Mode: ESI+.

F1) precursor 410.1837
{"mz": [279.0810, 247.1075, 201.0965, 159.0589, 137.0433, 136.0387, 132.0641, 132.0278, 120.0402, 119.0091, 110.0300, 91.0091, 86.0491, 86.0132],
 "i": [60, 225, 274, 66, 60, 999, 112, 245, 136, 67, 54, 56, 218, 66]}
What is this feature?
Best ion formula, uncertain: C21H24N5O4+. Confidence 0.51. Retention time: 2.5 min.
Annotated peaks: 119.0091: C2H3N2O4+; 136.0387: C7H6NO2+; 201.0965: C7H13N4O3+; 247.1075: C13H15N2O3+ (loss of C8H9N3O)

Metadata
Sample origin: Photobacterium galatheae
Acquired on: impact HD
Extract: water
Medium: DSMZ medium 1
Setting: growth temperature 28 C
Strain: DSM 100496
Study: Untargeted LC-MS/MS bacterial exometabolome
Keywords: Natural products
